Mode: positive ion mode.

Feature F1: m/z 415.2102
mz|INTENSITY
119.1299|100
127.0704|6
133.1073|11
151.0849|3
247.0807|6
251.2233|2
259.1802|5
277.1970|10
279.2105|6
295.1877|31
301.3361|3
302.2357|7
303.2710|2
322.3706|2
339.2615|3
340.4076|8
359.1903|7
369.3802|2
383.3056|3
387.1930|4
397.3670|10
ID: Tentative composition C24H31O6+. This scan alone may not settle the call. Much of the strong signal is not assigned to this ion. RT = 689 s

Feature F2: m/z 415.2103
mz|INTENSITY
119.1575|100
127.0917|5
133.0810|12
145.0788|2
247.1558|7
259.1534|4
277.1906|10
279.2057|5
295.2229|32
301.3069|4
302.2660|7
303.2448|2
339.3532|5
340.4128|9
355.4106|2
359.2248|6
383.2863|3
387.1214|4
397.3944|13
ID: Tentative composition C24H31O6+. This scan alone may not settle the call. Much of the strong signal is not assigned to this ion. RT = 690 s

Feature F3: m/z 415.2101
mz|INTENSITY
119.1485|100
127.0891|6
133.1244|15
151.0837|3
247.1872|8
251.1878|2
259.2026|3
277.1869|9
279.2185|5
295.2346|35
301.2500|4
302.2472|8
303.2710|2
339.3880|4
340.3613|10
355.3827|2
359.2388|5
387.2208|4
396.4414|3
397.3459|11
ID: Tentative composition C24H31O6+. This scan alone may not settle the call. Much of the strong signal is not assigned to this ion. RT = 688 s

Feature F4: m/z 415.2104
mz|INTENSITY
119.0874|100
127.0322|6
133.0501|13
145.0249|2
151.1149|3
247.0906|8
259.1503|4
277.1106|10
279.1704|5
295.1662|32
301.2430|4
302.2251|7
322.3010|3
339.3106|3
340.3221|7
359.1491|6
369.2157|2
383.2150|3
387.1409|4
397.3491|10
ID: Tentative composition C24H31O6+. This scan alone may not settle the call. Much of the strong signal is not assigned to this ion. RT = 691 s

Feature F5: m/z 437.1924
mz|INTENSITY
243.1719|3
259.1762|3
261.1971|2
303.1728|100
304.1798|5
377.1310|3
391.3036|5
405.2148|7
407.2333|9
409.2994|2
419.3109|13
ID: Tentative composition C24H30NaO6+. This ion alone may not settle the call. (p = 0.76). RT = 690 s

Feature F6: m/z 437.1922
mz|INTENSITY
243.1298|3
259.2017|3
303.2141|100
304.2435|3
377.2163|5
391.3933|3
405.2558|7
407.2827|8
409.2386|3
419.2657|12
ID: Tentative composition C24H30NaO6+. This ion alone may not settle the call. Much of the strong signal is not assigned to this ion. RT = 689 s

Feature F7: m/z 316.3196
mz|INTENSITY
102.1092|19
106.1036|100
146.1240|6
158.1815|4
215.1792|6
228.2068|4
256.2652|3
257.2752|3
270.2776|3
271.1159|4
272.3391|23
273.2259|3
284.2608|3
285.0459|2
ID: Tentative composition C19H42NO2+. This scan alone may not settle the call. Much of the strong signal is not assigned to this ion. RT = 687 s

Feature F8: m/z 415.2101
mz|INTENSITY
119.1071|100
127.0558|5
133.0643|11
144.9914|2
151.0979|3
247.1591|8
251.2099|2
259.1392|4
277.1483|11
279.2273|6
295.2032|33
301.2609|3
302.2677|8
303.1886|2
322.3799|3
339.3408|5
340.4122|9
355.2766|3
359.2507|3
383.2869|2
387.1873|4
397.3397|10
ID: Tentative composition C24H31O6+. This scan alone may not settle the call. (p = 0.79). RT = 687 s.
Peak assignments: m/z 119.1071 C6H15O2+ | m/z 127.0558 C10H7+ | m/z 133.0643 C9H9O+ | m/z 295.2032 C21H27O+

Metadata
Organism: Homo sapiens
MS platform: LTQ Orbitrap Velos (Thermo Scientific)
Material: maternal plasma
Dataset: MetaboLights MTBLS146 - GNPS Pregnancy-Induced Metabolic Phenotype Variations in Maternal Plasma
